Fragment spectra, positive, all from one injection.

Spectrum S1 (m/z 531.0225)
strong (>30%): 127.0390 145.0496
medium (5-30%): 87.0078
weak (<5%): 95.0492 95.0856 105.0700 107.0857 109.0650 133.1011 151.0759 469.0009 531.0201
Candidate ion formulas, none certain: C23H15O13S+ (93% of fragment height). Small ions: 145.0496 C6H9O4+, 127.0390 C6H7O3+, 87.0078 C3H3O3+. Eluted at 437 s.

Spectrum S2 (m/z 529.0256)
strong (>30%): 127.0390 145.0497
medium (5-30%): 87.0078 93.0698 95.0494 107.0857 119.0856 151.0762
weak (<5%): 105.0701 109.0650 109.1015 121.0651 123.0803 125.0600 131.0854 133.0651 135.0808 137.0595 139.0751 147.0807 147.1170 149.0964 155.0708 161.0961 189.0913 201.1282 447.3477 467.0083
Candidate ion formulas, none certain: C23H13O15+ (89% of fragment height). Small ions: 145.0497 C6H9O4+, 127.0390 C6H7O3+, 119.0856 C9H11+, 107.0857 C8H11+, 95.0494 C6H7O+, 93.0698 C7H9+, 87.0078 C3H3O3+. Eluted at 438 s.

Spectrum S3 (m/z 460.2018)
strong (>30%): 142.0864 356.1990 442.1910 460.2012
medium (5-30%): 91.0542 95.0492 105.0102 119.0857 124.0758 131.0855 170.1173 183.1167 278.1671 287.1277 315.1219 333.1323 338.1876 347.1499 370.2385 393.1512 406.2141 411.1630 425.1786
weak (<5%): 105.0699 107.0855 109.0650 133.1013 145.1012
Losses from the precursor: H2O to 442.1910. Small ions: 145.1012 C11H13+, 142.0864 C7H12NO2+, 131.0855 C10H11+, 124.0758 C7H10NO+, 119.0857 C9H11+, 109.0650 C7H9O+, 107.0855 C8H11+, 105.0699 C8H9+, 95.0492 C6H7O+, 91.0542 C7H7+. Eluted at 438 s.

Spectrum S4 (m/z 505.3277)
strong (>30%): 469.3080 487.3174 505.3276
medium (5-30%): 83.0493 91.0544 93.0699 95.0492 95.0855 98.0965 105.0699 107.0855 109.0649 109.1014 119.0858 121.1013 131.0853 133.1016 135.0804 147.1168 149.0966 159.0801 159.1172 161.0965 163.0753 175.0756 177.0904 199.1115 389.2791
C28H45N2O6+; most likely C28H44N2O6 as [M+H]+. No structure assigned. (p = 0.70). Eluted at 438 s.
Peak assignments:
- m/z 83.0493 C5H7O+
- m/z 91.0544 C7H7+
- m/z 93.0699 C7H9+
- m/z 95.0492 C6H7O+
- m/z 95.0855 C7H11+
- m/z 98.0965 C6H12N+
- m/z 105.0699 C8H9+
- m/z 107.0855 C8H11+
- m/z 109.0649 C7H9O+
- m/z 109.1014 C8H13+
- m/z 119.0858 C9H11+
- m/z 121.1013 C9H13+
- m/z 131.0853 C10H11+
- m/z 135.0804 C9H11O+
- m/z 147.1168 C11H15+
- m/z 149.0966 C10H13O+
- m/z 159.0801 C11H11O+
- m/z 159.1172 C12H15+
- m/z 161.0965 C11H13O+
- m/z 163.0753 C10H11O2+
- m/z 175.0756 C11H11O2+
- m/z 177.0904 C11H13O2+
- m/z 199.1115 C14H15O+
- m/z 389.2791 C23H37N2O3+ (loss of C5H8O3)
- m/z 469.3080 C28H41N2O4+ (loss of 2 H2O)
- m/z 487.3174 C28H43N2O5+ (loss of H2O)
- m/z 505.3276 precursor

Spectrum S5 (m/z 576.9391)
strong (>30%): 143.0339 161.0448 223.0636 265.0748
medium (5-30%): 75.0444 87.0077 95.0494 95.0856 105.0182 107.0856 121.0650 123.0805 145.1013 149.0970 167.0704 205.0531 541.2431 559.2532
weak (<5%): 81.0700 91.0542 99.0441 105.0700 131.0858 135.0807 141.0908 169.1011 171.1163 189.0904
Small ions: 145.1013 C11H13+, 143.0339 C6H7O4+, 123.0805 C8H11O+, 121.0650 C8H9O+, 107.0856 C8H11+, 105.0182 C3H5O4+, 95.0856 C7H11+, 95.0494 C6H7O+, 87.0077 C3H3O3+, 75.0444 C3H7O2+. Eluted at 440 s.

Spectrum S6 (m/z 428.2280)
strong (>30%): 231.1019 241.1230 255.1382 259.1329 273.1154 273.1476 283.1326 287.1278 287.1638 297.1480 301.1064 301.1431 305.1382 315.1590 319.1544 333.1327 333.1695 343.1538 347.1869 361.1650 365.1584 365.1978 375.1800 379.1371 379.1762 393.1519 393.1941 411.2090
C21H34NO8+; most likely C21H30O8 as [M+NH4]+. No structure assigned. (p = 0.95). Eluted at 442 s.
Peak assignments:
- m/z 231.1019 C14H15O3+ (loss of C7H19NO5)
- m/z 283.1326 C18H19O3+ (loss of C3H15NO5)
- m/z 287.1638 C18H23O3+ (loss of C3H11NO5)
- m/z 297.1480 C19H21O3+ (loss of C2H13NO5)
- m/z 301.1431 C18H21O4+ (loss of C3H13NO4)
- m/z 315.1590 C19H23O4+ (loss of C2H11NO4)
- m/z 319.1544 C18H23O5+ (loss of C3H11NO3)
- m/z 333.1327 C18H21O6+ (loss of C3H13NO2)
- m/z 333.1695 C19H25O5+ (loss of C2H9NO3)
- m/z 343.1538 C20H23O5+ (loss of CH11NO3)
- m/z 361.1650 C20H25O6+ (loss of CH9NO2)
- m/z 365.1584 C19H25O7+ (loss of C2H9NO)
- m/z 375.1800 C21H27O6+ (loss of 2 H2O + NH3)
- m/z 379.1762 C20H27O7+ (loss of CH7NO)

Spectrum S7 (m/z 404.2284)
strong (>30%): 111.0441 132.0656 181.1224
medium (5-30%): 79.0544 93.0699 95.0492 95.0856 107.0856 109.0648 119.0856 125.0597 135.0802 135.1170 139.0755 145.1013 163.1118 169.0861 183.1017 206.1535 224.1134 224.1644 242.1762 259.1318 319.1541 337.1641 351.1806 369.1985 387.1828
Candidate ion formulas, none certain: C19H34NO8+ (93% of fragment height). The first would be C19H30O8 as [M+NH4]+. Under C19H34NO8+: fragments: 351.1806 C19H27O6+, 337.1641 C18H25O6+, 319.1541 C18H23O5+, 259.1318 C16H19O3+, 224.1644 C13H22NO2+, 224.1134 C8H18NO6+, 206.1535 C13H20NO+, 183.1017 C10H15O3+, 181.1224 C11H17O2+, 169.0861 C9H13O3+, 163.1118 C11H15O+, 145.1013 C11H13+, 139.0755 C8H11O2+, 135.1170 C10H15+, 135.0802 C9H11O+, 125.0597 C7H9O2+, 119.0856 C9H11+, 111.0441 C6H7O2+, 109.0648 C7H9O+, 107.0856 C8H11+, 95.0856 C7H11+, 95.0492 C6H7O+, 93.0699 C7H9+, 79.0544 C6H7+. Losses from the precursor: C6H12O6 to 224.1644. Eluted at 448 s.

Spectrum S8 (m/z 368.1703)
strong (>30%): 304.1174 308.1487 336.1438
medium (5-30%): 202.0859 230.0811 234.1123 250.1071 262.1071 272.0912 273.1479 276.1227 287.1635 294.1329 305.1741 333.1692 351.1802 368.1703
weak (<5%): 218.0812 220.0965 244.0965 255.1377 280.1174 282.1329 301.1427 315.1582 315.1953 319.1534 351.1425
C18H26NO7+; most likely C18H25NO7 as [M+H]+. No structure assigned. (p = 0.86). Eluted at 451 s.
Peak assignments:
- m/z 202.0859 C12H12NO2+ (loss of C6H14O5)
- m/z 218.0812 C12H12NO3+ (loss of C6H14O4)
- m/z 220.0965 C12H14NO3+ (loss of C6H12O4)
- m/z 234.1123 C13H16NO3+ (loss of C5H10O4)
- m/z 250.1071 C13H16NO4+ (loss of C5H10O3)
- m/z 262.1071 C14H16NO4+ (loss of C4H10O3)
- m/z 272.0912 C15H14NO4+ (loss of C3H12O3)
- m/z 273.1479 C17H21O3+ (loss of CH5NO4)
- m/z 276.1227 C15H18NO4+ (loss of C3H8O3)
- m/z 294.1329 C15H20NO5+ (loss of C3H6O2)
- m/z 304.1174 C16H18NO5+ (loss of C2H8O2)
- m/z 308.1487 C16H22NO5+ (loss of C2H4O2)
- m/z 336.1438 C17H22NO6+ (loss of CH4O)
- m/z 368.1703 precursor

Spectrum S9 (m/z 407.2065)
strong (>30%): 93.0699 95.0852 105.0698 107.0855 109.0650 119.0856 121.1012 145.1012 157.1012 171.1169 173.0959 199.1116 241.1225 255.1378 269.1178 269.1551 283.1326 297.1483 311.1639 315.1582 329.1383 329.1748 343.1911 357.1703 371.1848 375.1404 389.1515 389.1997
C22H31O7+; most likely C22H30O7 as [M+H]+. No structure assigned. (p = 0.86). Eluted at 453 s.
Peak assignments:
- m/z 93.0699 C7H9+
- m/z 95.0852 C7H11+
- m/z 105.0698 C8H9+
- m/z 107.0855 C8H11+
- m/z 109.0650 C7H9O+
- m/z 119.0856 C9H11+
- m/z 121.1012 C9H13+
- m/z 145.1012 C11H13+
- m/z 157.1012 C12H13+
- m/z 171.1169 C13H15+
- m/z 173.0959 C12H13O+
- m/z 199.1116 C14H15O+
- m/z 241.1225 C16H17O2+ (loss of C6H14O5)
- m/z 255.1378 C17H19O2+ (loss of C5H12O5)
- m/z 297.1483 C19H21O3+ (loss of C3H10O4)
- m/z 311.1639 C20H23O3+ (loss of C2H8O4)
- m/z 315.1582 C19H23O4+ (loss of C3H8O3)
- m/z 329.1383 C19H21O5+ (loss of C3H10O2)
- m/z 329.1748 C20H25O4+ (loss of C2H6O3)
- m/z 343.1911 C21H27O4+ (loss of CH2O2 + H2O)
- m/z 357.1703 C21H25O5+ (loss of CH6O2)
- m/z 371.1848 C22H27O5+ (loss of 2 H2O)

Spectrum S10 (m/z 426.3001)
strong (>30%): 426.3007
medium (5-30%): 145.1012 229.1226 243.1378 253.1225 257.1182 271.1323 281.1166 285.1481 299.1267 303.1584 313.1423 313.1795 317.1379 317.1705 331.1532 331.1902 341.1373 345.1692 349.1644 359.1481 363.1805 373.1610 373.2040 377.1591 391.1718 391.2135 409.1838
Ion formula probably C27H40NO3+. The call may need more than this one scan. Some main peaks are unassigned, so the spectrum may be mixed. Eluted at 454 s.

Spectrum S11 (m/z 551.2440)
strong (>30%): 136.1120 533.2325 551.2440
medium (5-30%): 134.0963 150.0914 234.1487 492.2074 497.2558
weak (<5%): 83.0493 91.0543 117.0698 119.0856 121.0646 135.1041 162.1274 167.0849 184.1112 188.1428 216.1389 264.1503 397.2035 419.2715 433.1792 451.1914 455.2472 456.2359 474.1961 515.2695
Candidate ion formulas, none certain: C29H41Cl2N2O4+ (93% of fragment height). Losses from the precursor: H2O to 533.2325. Small ions: 162.1274 C11H16N+, 150.0914 C9H12NO+, 136.1120 C9H14N+, 134.0963 C9H12N+, 121.0646 C8H9O+, 119.0856 C9H11+, 117.0698 C9H9+, 91.0543 C7H7+, 83.0493 C5H7O+. Eluted at 454 s.

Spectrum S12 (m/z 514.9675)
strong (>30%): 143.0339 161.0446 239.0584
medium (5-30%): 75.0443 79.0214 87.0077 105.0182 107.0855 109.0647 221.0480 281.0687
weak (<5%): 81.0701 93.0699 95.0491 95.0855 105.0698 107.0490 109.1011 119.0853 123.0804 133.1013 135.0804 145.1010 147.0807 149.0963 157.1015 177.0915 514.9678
Small ions: 161.0446 C6H9O5+, 143.0339 C6H7O4+, 109.0647 C7H9O+, 107.0855 C8H11+, 105.0182 C3H5O4+, 87.0077 C3H3O3+, 75.0443 C3H7O2+. Eluted at 455 s.

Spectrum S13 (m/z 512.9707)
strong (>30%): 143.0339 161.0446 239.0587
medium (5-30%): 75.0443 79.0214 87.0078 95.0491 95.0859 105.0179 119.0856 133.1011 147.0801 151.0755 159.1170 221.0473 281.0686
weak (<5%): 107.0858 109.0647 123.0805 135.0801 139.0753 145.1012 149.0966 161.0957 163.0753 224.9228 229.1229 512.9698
Small ions: 161.0446 C6H9O5+, 159.1170 C12H15+, 143.0339 C6H7O4+, 119.0856 C9H11+, 105.0179 C3H5O4+, 95.0859 C7H11+, 95.0491 C6H7O+, 87.0078 C3H3O3+, 75.0443 C3H7O2+. Eluted at 455 s.

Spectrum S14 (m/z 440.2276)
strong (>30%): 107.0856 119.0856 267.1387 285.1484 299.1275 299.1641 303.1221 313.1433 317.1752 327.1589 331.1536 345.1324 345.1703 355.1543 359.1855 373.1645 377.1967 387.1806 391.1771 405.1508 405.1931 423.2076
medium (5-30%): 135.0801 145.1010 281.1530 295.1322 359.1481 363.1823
C22H34NO8+; most likely C22H30O8 as [M+NH4]+. No structure assigned. (p = 0.96). Eluted at 456 s.
Peak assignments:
- m/z 107.0856 C8H11+
- m/z 119.0856 C9H11+
- m/z 135.0801 C9H11O+
- m/z 145.1010 C11H13+
- m/z 281.1530 C19H21O2+ (loss of C3H13NO6)
- m/z 295.1322 C19H19O3+ (loss of C3H15NO5)
- m/z 299.1641 C19H23O3+ (loss of C3H11NO5)
- m/z 313.1433 C19H21O4+ (loss of C3H13NO4)
- m/z 317.1752 C19H25O4+ (loss of C3H9NO4)
- m/z 327.1589 C20H23O4+ (loss of C2H11NO4)
- m/z 331.1536 C19H23O5+ (loss of C3H11NO3)
- m/z 345.1324 C19H21O6+ (loss of C3H13NO2)
- m/z 345.1703 C20H25O5+ (loss of C2H9NO3)
- m/z 355.1543 C21H23O5+ (loss of CH11NO3)
- m/z 359.1481 C20H23O6+ (loss of C2H11NO2)
- m/z 359.1855 C21H27O5+ (loss of CH7NO3)
- m/z 373.1645 C21H25O6+ (loss of CH9NO2)
- m/z 377.1967 C21H29O6+ (loss of CH5NO2)
- m/z 387.1806 C22H27O6+ (loss of 2 H2O + NH3)

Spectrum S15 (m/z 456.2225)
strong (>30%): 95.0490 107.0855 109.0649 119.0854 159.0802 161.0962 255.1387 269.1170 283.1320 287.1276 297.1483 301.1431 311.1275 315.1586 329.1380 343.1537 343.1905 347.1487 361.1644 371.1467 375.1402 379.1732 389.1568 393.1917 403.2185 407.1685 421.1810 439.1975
Composition C22H34NO9+; not identified further. (p = 1.00). Eluted at 457 s.
Peak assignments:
- m/z 95.0490 C6H7O+
- m/z 107.0855 C8H11+
- m/z 109.0649 C7H9O+
- m/z 119.0854 C9H11+
- m/z 159.0802 C11H11O+
- m/z 161.0962 C11H13O+
- m/z 297.1483 C19H21O3+ (loss of C3H13NO6)
- m/z 311.1275 C19H19O4+ (loss of C3H15NO5)
- m/z 315.1586 C19H23O4+ (loss of C3H11NO5)
- m/z 329.1380 C19H21O5+ (loss of C3H13NO4)
- m/z 343.1537 C20H23O5+ (loss of C2H11NO4)
- m/z 343.1905 C21H27O4+ (loss of CH7NO5)
- m/z 347.1487 C19H23O6+ (loss of C3H11NO3)
- m/z 361.1644 C20H25O6+ (loss of C2H9NO3)
- m/z 393.1917 C21H29O7+ (loss of CH5NO2)
- m/z 403.2185 C19H33NO8+•
- m/z 407.1685 C21H27O8+ (loss of CH7NO)
- m/z 439.1975 C22H31O9+ (loss of NH3)

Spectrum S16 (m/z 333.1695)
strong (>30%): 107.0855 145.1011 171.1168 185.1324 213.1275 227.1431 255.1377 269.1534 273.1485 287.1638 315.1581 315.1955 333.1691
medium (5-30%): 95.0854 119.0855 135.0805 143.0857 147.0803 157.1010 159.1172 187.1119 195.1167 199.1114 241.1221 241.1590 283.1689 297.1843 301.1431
Composition C19H25O5+; not identified further. (p = 1.00). Eluted at 461 s.
Peak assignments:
- m/z 95.0854 C7H11+
- m/z 107.0855 C8H11+
- m/z 119.0855 C9H11+
- m/z 135.0805 C9H11O+ (loss of C10H14O4)
- m/z 143.0857 C11H11+ (loss of C8H14O5)
- m/z 145.1011 C11H13+ (loss of C8H12O5)
- m/z 147.0803 C10H11O+ (loss of C9H14O4)
- m/z 157.1010 C12H13+ (loss of C7H12O5)
- m/z 159.1172 C12H15+ (loss of C7H10O5)
- m/z 171.1168 C13H15+ (loss of C6H10O5)
- m/z 185.1324 C14H17+ (loss of C5H8O5)
- m/z 187.1119 C13H15O+ (loss of C6H10O4)
- m/z 195.1167 C15H15+ (loss of C4H10O5)
- m/z 199.1114 C14H15O+ (loss of C5H10O4)
- m/z 213.1275 C15H17O+ (loss of C4H8O4)
- m/z 227.1431 C16H19O+ (loss of C3H6O4)
- m/z 241.1221 C16H17O2+ (loss of C3H8O3)
- m/z 241.1590 C17H21O+ (loss of C2H4O4)
- m/z 255.1377 C17H19O2+ (loss of C2H6O3)
- m/z 269.1534 C18H21O2+ (loss of CH2O2 + H2O)
- m/z 273.1485 C17H21O3+ (loss of C2H4O2)
- m/z 287.1638 C18H23O3+ (loss of CH2O2)
- m/z 301.1431 C18H21O4+ (loss of CH4O)
- m/z 315.1581 C19H23O4+ (loss of H2O)
- m/z 333.1691 precursor

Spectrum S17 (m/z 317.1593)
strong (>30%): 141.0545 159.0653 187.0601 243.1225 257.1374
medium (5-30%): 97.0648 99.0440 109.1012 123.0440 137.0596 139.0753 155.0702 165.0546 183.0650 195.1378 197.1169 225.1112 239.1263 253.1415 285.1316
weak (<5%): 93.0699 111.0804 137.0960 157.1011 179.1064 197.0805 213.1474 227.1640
C15H25O7+; most likely C15H24O7 as [M+H]+. No structure assigned. (p = 0.90). Eluted at 464 s.
Peak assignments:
- m/z 97.0648 C6H9O+
- m/z 99.0440 C5H7O2+
- m/z 109.1012 C8H13+
- m/z 123.0440 C7H7O2+ (loss of C8H18O5)
- m/z 137.0596 C8H9O2+ (loss of C7H16O5)
- m/z 137.0960 C9H13O+ (loss of C6H12O6)
- m/z 139.0753 C8H11O2+ (loss of C7H14O5)
- m/z 141.0545 C7H9O3+ (loss of C8H16O4)
- m/z 155.0702 C8H11O3+ (loss of C7H14O4)
- m/z 159.0653 C7H11O4+ (loss of C8H14O3)
- m/z 165.0546 C9H9O3+ (loss of C6H16O4)
- m/z 179.1064 C11H15O2+ (loss of C4H10O5)
- m/z 183.0650 C9H11O4+ (loss of C6H14O3)
- m/z 187.0601 C8H11O5+ (loss of C7H14O2)
- m/z 195.1378 C12H19O2+ (loss of C3H6O5)
- m/z 197.0805 C10H13O4+ (loss of C5H12O3)
- m/z 197.1169 C11H17O3+ (loss of C4H8O4)
- m/z 225.1112 C12H17O4+ (loss of C3H8O3)
- m/z 227.1640 C13H23O3+ (loss of C2H2O4)
- m/z 243.1225 C12H19O5+ (loss of C3H6O2)
- m/z 257.1374 C13H21O5+ (loss of C2H4O2)

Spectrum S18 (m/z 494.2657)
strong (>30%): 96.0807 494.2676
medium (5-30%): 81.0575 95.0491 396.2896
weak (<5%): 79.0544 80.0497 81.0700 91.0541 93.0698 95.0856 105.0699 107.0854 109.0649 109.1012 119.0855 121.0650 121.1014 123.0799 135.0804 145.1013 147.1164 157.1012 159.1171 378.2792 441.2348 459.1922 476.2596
Losses from the precursor: H3PO4 to 396.2896. Small ions: 96.0807 C6H10N+, 95.0491 C6H7O+. Eluted at 465 s.

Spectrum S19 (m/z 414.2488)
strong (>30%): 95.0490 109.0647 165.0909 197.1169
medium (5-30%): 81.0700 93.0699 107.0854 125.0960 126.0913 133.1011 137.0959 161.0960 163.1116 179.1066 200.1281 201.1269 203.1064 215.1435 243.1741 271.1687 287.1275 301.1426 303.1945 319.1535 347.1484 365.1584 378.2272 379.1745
C21H36NO7+; most likely C21H35NO7 as [M+H]+. No structure assigned. (p = 0.87). Eluted at 465 s.
Peak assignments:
- m/z 81.0700 C6H9+
- m/z 93.0699 C7H9+
- m/z 95.0490 C6H7O+
- m/z 107.0854 C8H11+
- m/z 109.0647 C7H9O+
- m/z 125.0960 C8H13O+
- m/z 126.0913 C7H12NO+
- m/z 137.0959 C9H13O+
- m/z 161.0960 C11H13O+
- m/z 163.1116 C11H15O+
- m/z 165.0909 C10H13O2+
- m/z 179.1066 C11H15O2+
- m/z 197.1169 C11H17O3+
- m/z 200.1281 C10H18NO3+
- m/z 201.1269 C14H17O+
- m/z 203.1064 C13H15O2+
- m/z 215.1435 C15H19O+ (loss of C6H17NO6)
- m/z 271.1687 C18H23O2+ (loss of C3H13NO5)
- m/z 301.1426 C18H21O4+ (loss of C3H15NO3)
- m/z 303.1945 C19H27O3+ (loss of C2H9NO4)
- m/z 319.1535 C18H23O5+ (loss of C3H13NO2)
- m/z 378.2272 C21H32NO5+ (loss of 2 H2O)

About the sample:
Source given for the study: environmental samples
Instrument: Q Exactive
Study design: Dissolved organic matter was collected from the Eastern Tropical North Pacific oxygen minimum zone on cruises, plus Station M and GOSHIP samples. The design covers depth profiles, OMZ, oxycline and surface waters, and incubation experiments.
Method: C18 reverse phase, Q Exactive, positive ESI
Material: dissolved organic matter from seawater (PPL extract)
Extract: solid phase extraction (PPL), methanol
Study: Lab ETNP 2017 and 2018
Keywords: DOM, marine metabolomes
